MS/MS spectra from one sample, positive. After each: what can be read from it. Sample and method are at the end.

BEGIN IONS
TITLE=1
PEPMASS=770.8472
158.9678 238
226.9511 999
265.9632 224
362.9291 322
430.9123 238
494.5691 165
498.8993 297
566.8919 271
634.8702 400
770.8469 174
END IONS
Probably not a sample metabolite as such: salt cluster ion, C11H7O18F6Na10+. This scan alone may not settle the call. Retention time: 664 s.

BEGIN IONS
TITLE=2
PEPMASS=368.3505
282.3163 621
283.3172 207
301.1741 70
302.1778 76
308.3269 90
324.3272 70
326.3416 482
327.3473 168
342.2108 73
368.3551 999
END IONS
Ion C23H46NO2+, likely [M+H]+ of C23H45NO2; structure open. Retention time: 666 s.
Assigned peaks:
368.3551 precursor
326.3416 C21H44NO+ (loss of C2H2O)
324.3272 C21H42NO+ (loss of C2H4O)
282.3163 C19H40N+ (loss of C4H6O2)

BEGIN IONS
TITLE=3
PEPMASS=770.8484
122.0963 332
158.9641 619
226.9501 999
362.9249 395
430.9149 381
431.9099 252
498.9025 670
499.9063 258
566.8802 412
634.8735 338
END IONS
Probably not a sample metabolite as such: salt cluster ion, C11H7O18F6Na10+. This scan alone may not settle the call. Retention time: 668 s.

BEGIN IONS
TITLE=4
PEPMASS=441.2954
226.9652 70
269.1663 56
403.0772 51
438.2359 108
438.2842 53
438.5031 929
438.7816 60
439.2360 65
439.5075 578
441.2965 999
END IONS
Best ion formula, uncertain: C26H42NaO4+. This scan alone may not settle the call. Much of the strong signal is not assigned to this ion. Retention time: 671 s.

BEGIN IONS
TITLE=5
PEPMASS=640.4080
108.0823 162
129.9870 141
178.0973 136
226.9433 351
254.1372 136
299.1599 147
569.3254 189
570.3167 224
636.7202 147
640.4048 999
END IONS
Best ion formula, uncertain: C33H60NaO10+. The selected precursor is its M+1 isotope peak. Retention time: 690 s.

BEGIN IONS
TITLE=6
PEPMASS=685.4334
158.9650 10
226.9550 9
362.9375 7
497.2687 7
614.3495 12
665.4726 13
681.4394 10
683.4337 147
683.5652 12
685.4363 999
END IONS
Best ion formula, uncertain: C42H63NaO4P+. This ion alone may not settle the call. Retention time: 695 s.

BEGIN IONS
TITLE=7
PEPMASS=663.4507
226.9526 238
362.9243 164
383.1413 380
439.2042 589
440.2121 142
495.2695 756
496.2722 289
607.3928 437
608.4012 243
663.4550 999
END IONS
Ion C42H64O4P+, likely [M+H]+ of C42H63O4P; structure open. Retention time: 697 s.
Assigned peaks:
663.4550 precursor
607.3928 C38H56O4P+ (loss of C4H8)
495.2695 C30H40O4P+
439.2042 C26H32O4P+
383.1413 C22H24O4P+
Chance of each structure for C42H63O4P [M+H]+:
0.31 Tris(2,4-di-tert-butylphenyl)phosphate, CC(C)(C)c1ccc(OP(=O)(Oc2ccc(C(C)(C)C)cc2C(C)(C)C)Oc2ccc(C(C)(C)C)cc2C(C)(C)C)c(C(C)(C)C)c1
0.05 CC(C)(C)c1cc(OP(=O)(Oc2ccc(C(C)(C)C)cc2C(C)(C)C)Oc2ccc(C(C)(C)C)cc2C(C)(C)C)cc(C(C)(C)C)c1
0.04 tris(2,6-ditert-butylphenyl) phosphate, CC(C)(C)c1cccc(C(C)(C)C)c1OP(=O)(Oc1c(C(C)(C)C)cccc1C(C)(C)C)Oc1c(C(C)(C)C)cccc1C(C)(C)C
0.60 something else

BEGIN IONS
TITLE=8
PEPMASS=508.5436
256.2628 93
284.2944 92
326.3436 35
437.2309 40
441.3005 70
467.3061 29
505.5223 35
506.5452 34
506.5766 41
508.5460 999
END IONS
Best ion formula, uncertain: C34H70NO+. This scan alone may not settle the call. Retention time: 697 s.

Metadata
Sample origin: Cyanobacteria
MS platform: maXis
Preparation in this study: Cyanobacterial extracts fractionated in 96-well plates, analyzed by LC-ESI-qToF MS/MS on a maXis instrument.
Run details: method: LC-ESI-qToF MS/MS, maXis
Study: Cyanobacteria
